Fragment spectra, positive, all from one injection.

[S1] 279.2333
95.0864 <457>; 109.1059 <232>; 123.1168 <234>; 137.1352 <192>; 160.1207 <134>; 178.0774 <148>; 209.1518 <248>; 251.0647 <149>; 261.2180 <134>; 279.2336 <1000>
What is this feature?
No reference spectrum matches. No confident formula. By mass alone: 123.1168 C9H15+. Elutes at 5.9 min.

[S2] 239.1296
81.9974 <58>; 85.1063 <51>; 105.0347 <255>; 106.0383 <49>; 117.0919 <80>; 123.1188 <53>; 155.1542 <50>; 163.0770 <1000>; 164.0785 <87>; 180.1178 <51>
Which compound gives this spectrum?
Ion formula C13H19O4+; adduct and structure open. A better scan would help confirm this. Some main peaks are unassigned, so the spectrum may be mixed. Elutes at 5.8 min.

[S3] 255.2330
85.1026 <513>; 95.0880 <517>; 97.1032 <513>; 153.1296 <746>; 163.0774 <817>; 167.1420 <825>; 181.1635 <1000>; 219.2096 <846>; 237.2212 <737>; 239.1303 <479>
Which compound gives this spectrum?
Ion formula C16H31O2+; adduct and structure open. Some main peaks are unassigned, so the spectrum may be mixed. Elutes at 5.8 min.

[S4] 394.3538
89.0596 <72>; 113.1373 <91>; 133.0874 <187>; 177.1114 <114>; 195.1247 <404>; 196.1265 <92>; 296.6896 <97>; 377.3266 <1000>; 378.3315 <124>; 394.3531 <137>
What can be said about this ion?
C21H48NO5+; most likely C21H44O5 as [M+NH4]+. No structure assigned. Likely class: Organooxygen compounds. A better scan would help confirm this. Confidence 0.90. Elutes at 6.8 min.
Peaks: 377.3266 C21H45O5+ loss of NH3 | 394.3531 precursor
Candidates for C21H44O5 [M+NH4]+, with the chance of each: 2-[2-[2-(2-tridecoxyethoxy)ethoxy]ethoxy]ethanol, CCCCCCCCCCCCCOCCOCCOCCOCCO, p=0.21 | 2-[2-[2-[2-(11-methyldodecoxy)ethoxy]ethoxy]ethoxy]ethanol, CC(C)CCCCCCCCCCOCCOCCOCCOCCO, p=0.09 | CCCCCCCCCC(C)CCOCCOCCOCCOCCO (in silico), p=0.03 | something else, p=0.67

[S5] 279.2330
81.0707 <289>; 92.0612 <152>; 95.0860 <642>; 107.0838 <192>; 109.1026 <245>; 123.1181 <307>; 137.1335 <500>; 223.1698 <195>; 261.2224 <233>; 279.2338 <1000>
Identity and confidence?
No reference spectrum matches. No confident formula. Neutral losses: C4H8 to 223.1698. By mass alone: 95.0860 C7H11+. Elutes at 5.9 min.

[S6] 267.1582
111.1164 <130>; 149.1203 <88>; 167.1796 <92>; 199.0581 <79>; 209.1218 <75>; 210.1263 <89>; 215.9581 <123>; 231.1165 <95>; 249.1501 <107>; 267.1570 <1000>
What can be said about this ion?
Best ion formula, uncertain: C15H23O4+. This spectrum alone may not be enough to confirm it. Elutes at 7.3 min.

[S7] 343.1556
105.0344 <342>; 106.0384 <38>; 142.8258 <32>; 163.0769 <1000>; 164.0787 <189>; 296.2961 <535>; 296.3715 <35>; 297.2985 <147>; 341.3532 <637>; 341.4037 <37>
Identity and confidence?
Ion formula C20H23O5+; adduct and structure open. A better scan would help confirm this. Elutes at 5.9 min.

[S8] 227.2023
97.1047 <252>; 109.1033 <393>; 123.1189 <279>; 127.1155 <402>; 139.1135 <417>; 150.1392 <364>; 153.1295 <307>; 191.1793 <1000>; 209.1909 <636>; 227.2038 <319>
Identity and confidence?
Ion formula C14H27O2+; adduct and structure open. A better scan would help confirm this. Some main peaks are unassigned, so the spectrum may be mixed. Elutes at 6.6 min.

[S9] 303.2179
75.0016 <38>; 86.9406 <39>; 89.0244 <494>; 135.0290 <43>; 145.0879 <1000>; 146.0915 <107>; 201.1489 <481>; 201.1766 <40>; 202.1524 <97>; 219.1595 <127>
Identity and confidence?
Best ion formula, uncertain: C16H31O5+. A better scan would help confirm this. Some main peaks are unassigned, so the spectrum may be mixed. Elutes at 6.7 min.

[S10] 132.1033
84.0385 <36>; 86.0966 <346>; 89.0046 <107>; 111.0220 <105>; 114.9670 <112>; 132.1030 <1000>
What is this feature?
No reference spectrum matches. No confident formula. Neutral losses: CH2O2 to 86.0966. By mass alone: 86.0966 C5H12N+. Often a marker: 86.0966 (leucine or isoleucine immonium); isomers are possible. Elutes at 7.1 min.

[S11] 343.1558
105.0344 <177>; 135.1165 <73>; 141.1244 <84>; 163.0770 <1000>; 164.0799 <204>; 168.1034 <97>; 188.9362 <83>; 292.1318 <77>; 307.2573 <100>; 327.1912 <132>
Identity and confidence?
Best ion formula, uncertain: C20H23O5+. Some main peaks are unassigned, so the spectrum may be mixed. Elutes at 7.3 min.

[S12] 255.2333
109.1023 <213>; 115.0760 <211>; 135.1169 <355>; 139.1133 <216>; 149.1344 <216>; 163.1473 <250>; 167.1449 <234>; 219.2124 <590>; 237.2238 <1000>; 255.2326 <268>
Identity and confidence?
Ion formula C16H31O2+; adduct and structure open. A better scan would help confirm this. Elutes at 7.2 min.

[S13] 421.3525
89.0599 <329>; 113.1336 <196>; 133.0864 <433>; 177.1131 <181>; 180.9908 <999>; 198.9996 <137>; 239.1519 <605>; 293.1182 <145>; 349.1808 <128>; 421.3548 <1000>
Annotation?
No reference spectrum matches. No confident formula. By mass alone: 133.0864 C6H13O3+, 89.0599 C4H9O2+. Often a marker: 133.0864 (polyethylene glycol unit), 89.0599 (polyethylene glycol unit); isomers are possible. Elutes at 6.7 min.

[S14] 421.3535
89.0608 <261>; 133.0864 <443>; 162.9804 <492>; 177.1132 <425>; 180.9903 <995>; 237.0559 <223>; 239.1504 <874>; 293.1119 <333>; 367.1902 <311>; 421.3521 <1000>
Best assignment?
Best ion formula, uncertain: C23H49O6+. A better scan would help confirm this. Some main peaks are unassigned, so the spectrum may be mixed. Elutes at 6.9 min.

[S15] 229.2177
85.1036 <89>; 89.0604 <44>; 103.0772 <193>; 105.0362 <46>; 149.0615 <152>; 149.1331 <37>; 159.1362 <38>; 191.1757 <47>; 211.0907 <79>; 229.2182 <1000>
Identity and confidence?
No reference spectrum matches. No confident formula. Elutes at 7.0 min.

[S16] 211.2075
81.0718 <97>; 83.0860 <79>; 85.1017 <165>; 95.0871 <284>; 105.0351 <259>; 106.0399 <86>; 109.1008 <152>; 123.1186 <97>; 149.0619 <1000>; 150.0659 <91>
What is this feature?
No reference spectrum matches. No confident formula. By mass alone: 85.1017 C6H13+, 83.0860 C6H11+. Elutes at 7.0 min.

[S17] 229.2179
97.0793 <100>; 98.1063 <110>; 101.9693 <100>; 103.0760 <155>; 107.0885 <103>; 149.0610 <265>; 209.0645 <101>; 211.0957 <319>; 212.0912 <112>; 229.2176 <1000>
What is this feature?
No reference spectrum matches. No confident formula. Elutes at 7.1 min.

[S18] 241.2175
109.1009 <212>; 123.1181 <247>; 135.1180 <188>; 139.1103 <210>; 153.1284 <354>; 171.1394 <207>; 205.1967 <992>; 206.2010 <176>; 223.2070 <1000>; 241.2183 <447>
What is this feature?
Best ion formula, uncertain: C15H29O2+. A better scan would help confirm this. Elutes at 6.9 min.

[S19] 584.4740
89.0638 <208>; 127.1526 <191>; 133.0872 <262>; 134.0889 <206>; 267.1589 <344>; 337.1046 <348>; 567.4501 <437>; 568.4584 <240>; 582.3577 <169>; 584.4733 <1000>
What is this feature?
Best ion formula, uncertain: C30H66NO9+. Elutes at 7.0 min.

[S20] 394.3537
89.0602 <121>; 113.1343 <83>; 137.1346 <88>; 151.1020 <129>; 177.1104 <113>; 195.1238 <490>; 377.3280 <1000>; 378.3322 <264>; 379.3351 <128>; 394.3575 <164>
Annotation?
Best ion formula, uncertain: C21H48NO5+. This spectrum alone may not be enough to confirm it. Elutes at 6.8 min.

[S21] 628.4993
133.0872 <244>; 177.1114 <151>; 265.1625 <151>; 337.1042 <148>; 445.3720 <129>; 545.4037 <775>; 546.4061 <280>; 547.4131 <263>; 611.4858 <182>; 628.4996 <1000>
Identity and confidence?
Best ion formula, uncertain: C32H70NO10+. This spectrum alone may not be enough to confirm it. Elutes at 7.1 min.

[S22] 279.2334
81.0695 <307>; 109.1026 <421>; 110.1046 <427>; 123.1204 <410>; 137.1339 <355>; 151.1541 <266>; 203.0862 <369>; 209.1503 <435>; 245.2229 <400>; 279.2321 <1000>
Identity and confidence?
Ion formula C18H31O2+; adduct and structure open. A better scan would help confirm this. Some main peaks are unassigned, so the spectrum may be mixed. Elutes at 6.0 min.

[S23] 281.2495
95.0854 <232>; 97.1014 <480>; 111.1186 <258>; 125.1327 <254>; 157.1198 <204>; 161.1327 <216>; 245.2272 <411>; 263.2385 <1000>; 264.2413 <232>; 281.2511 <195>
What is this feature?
Ion formula C18H33O2+; adduct and structure open. A better scan would help confirm this. Elutes at 6.2 min.

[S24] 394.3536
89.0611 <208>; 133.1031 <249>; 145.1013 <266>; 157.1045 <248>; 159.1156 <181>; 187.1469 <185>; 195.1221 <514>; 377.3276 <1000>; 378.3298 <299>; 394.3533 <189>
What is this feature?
Ion formula C21H48NO5+; adduct and structure open. A better scan would help confirm this. Elutes at 7.1 min.

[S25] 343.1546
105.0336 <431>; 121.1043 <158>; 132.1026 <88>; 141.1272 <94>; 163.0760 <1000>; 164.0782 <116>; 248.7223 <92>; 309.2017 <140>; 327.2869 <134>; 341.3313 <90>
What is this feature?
Ion formula C20H23O5+; adduct and structure open. Elutes at 7.2 min.

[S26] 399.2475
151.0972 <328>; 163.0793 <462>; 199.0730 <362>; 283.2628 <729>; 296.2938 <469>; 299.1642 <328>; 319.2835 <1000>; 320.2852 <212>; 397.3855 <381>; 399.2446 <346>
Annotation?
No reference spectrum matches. No confident formula. Elutes at 6.2 min.

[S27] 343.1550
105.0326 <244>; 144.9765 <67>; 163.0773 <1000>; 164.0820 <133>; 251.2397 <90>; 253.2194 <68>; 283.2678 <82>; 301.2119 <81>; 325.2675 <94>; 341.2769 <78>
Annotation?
Ion formula C20H23O5+; adduct and structure open. Some main peaks are unassigned, so the spectrum may be mixed. Elutes at 7.2 min.

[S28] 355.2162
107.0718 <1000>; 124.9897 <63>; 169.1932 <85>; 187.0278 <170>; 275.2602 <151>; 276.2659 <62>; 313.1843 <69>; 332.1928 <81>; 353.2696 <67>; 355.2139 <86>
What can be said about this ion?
Best ion formula, uncertain: C16H35O6S+. A better scan would help confirm this. Some main peaks are unassigned, so the spectrum may be mixed. Elutes at 6.0 min.

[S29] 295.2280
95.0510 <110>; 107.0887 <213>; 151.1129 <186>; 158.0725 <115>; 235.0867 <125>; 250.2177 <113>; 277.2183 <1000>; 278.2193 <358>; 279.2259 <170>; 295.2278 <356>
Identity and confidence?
Best ion formula, uncertain: C18H31O3+. Elutes at 6.2 min.

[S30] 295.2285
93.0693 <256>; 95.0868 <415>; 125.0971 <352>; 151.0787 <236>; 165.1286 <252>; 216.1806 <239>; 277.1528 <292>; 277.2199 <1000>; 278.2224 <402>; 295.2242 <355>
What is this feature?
Ion formula C18H31O3+; adduct and structure open. A better scan would help confirm this. Some main peaks are unassigned, so the spectrum may be mixed. Elutes at 6.2 min.

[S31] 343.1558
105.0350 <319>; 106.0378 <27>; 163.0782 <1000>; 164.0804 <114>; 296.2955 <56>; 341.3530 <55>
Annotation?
Ion formula C20H23O5+; adduct and structure open. A better scan would help confirm this. Some main peaks are unassigned, so the spectrum may be mixed. Elutes at 5.9 min.

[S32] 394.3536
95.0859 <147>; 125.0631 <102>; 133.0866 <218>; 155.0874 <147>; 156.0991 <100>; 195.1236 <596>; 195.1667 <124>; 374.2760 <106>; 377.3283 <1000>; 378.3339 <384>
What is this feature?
Best ion formula, uncertain: C21H48NO5+. A better scan would help confirm this. Elutes at 7.0 min.

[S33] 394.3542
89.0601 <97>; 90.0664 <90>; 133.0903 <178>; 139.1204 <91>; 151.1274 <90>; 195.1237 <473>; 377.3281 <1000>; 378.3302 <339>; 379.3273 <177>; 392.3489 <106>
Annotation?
Best ion formula, uncertain: C21H48NO5+. A better scan would help confirm this. Elutes at 7.1 min.

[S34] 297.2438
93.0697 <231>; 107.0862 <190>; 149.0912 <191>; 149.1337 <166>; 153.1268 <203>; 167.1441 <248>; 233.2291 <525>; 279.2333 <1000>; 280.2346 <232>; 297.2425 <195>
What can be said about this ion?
Ion formula C18H33O3+; adduct and structure open. Elutes at 6.5 min.

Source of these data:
Source: Homo sapiens
MS platform: maXis
Preparation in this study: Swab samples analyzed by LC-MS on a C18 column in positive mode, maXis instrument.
Method: C18 column, positive mode, maXis
Material: skin swab, chest
Dataset: Surferbiome London
